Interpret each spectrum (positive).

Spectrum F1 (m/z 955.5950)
strong (>30%): 699.3550 [C33H56NaO14+] 955.5939 [precursor]
medium (5-30%): 537.3036 [C27H46NaO9+] 700.3584
weak (<5%): 67.0543 81.0700 [C6H9+] 93.0700 95.0856 [C7H11+] 109.1013 184.0732 203.0523 259.0786 [C9H16NaO7+] 309.2785 [C20H37O2+] 347.0945 [C12H20NaO10+] 365.1057 [C12H22NaO11+] 421.1310 [C15H26NaO12+] 538.3062 793.5425 [C43H78NaO11+] 794.5463
Which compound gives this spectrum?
Best ion formula, uncertain: C49H88NaO16+. Elutes at 9.3 min.

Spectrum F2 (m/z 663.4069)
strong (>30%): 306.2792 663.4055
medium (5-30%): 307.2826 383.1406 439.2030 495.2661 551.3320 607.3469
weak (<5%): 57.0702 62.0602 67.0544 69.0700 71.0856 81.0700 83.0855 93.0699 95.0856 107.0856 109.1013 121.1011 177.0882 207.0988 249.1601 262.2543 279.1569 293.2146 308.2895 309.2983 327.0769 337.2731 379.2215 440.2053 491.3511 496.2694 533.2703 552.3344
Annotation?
Small ions: 109.1013 C8H13+, 95.0856 C7H11+, 81.0700 C6H9+, 69.0700 C5H9+, 67.0544 C5H7+, 57.0702 C4H9+. Formula: undetermined. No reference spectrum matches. Elutes at 9.3 min.

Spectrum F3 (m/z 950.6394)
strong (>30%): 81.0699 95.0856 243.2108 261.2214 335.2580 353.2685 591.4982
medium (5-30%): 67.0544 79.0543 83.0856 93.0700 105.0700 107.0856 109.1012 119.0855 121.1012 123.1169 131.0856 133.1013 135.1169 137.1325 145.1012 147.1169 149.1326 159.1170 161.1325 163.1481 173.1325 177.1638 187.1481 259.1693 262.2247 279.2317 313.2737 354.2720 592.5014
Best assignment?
Small ions: 173.1325 C13H17+, 163.1481 C12H19+, 161.1325 C12H17+, 159.1170 C12H15+, 149.1326 C11H17+, 147.1169 C11H15+, 145.1012 C11H13+, 137.1325 C10H17+, 135.1169 C10H15+, 133.1013 C10H13+, 131.0856 C10H11+, 123.1169 C9H15+, 119.0855 C9H11+, 109.1012 C8H13+, 107.0856 C8H11+, 105.0700 C8H9+, 95.0856 C7H11+, 93.0700 C7H9+, 83.0856 C6H11+, 81.0699 C6H9+, 79.0543 C6H7+, 67.0544 C5H7+. Formula: undetermined. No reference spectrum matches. Elutes at 9.3 min.

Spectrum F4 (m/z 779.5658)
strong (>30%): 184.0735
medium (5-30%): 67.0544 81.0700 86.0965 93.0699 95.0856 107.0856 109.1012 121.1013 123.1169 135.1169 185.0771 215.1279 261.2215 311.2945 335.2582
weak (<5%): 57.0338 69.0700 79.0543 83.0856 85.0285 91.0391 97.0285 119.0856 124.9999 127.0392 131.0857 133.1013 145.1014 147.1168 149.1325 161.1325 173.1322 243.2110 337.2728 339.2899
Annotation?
Small ions: 135.1169 C10H15+, 123.1169 C9H15+, 109.1012 C8H13+, 107.0856 C8H11+, 95.0856 C7H11+, 93.0699 C7H9+, 86.0965 C5H12N+, 81.0700 C6H9+, 67.0544 C5H7+. Formula: undetermined. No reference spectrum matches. Elutes at 9.4 min.

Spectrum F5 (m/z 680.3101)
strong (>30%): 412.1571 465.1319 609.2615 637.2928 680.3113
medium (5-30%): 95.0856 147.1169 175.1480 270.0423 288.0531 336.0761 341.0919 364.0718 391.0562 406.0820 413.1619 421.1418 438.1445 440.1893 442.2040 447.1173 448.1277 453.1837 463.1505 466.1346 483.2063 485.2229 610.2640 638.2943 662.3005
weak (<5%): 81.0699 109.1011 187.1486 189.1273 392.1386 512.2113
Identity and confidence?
Small ions: 147.1169 C11H15+, 95.0856 C7H11+. Formula: undetermined. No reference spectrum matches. Elutes at 9.4 min.

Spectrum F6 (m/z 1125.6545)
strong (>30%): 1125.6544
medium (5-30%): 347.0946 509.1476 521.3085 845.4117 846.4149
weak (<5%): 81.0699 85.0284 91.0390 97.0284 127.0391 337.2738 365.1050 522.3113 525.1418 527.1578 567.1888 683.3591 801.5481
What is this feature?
Small ions: 97.0284 C5H5O2+, 91.0390 C3H7O3+, 85.0284 C4H5O2+. Formula: undetermined. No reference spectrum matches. Elutes at 9.3 min.

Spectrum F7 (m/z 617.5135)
strong (>30%): 81.0699 [C6H9+] 95.0855 [C7H11+] 617.5140 [precursor]
medium (5-30%): 55.0546 [C4H7+] 57.0702 [C4H9+] 67.0544 [C5H7+] 69.0700 [C5H9+] 79.0543 [C6H7+] 83.0855 [C6H11+] 93.0699 [C7H9+] 97.1013 [C7H13+] 105.0700 [C8H9+] 107.0856 [C8H11+] 109.1012 [C8H13+] 119.0855 [C9H11+] 121.1012 123.1168 [C9H15+] 131.0856 [C10H11+] 133.1012 [C10H13+] 135.1169 [C10H15+] 137.1326 [C10H17+] 145.1013 [C11H13+] 147.1169 [C11H15+] 149.1325 [C11H17+] 161.1325 [C12H17+] 163.1481 [C12H19+] 173.1324 [C13H17+] 177.0547 [C10H9O3+] 261.2216 [C18H29O+] 306.2792 335.2576 [C21H35O3+] 337.2732 [C21H37O3+] 339.2900 [C21H39O3+] 525.4664 [C36H61O2+ (loss of C3H8O3)] 543.4777 [C36H63O3+ (loss of C3H6O2)] 599.5037 [C39H67O4+ (loss of H2O)]
Annotation?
Best ion formula, uncertain: C39H69O5+. Elutes at 9.3 min.

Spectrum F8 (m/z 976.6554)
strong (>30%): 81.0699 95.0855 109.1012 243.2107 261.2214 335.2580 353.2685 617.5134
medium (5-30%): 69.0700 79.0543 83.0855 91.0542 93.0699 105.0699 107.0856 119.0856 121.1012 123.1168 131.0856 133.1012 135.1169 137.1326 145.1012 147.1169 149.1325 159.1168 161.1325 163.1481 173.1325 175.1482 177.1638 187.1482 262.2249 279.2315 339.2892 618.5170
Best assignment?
Small ions: 173.1325 C13H17+, 163.1481 C12H19+, 161.1325 C12H17+, 159.1168 C12H15+, 149.1325 C11H17+, 147.1169 C11H15+, 145.1012 C11H13+, 137.1326 C10H17+, 135.1169 C10H15+, 133.1012 C10H13+, 131.0856 C10H11+, 123.1168 C9H15+, 119.0856 C9H11+, 109.1012 C8H13+, 107.0856 C8H11+, 105.0699 C8H9+, 95.0855 C7H11+, 93.0699 C7H9+, 91.0542 C7H7+, 83.0855 C6H11+, 81.0699 C6H9+, 79.0543 C6H7+, 69.0700 C5H9+. Formula: undetermined. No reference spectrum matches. Elutes at 9.4 min.

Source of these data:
Source: Alternaria
Instrument: Q Exactive
Method: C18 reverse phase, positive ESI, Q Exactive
Extract: ethyl acetate
Material: fungal culture extract
Time: 3 weeks
Project: Chemical and Genetic Fungal Diversity
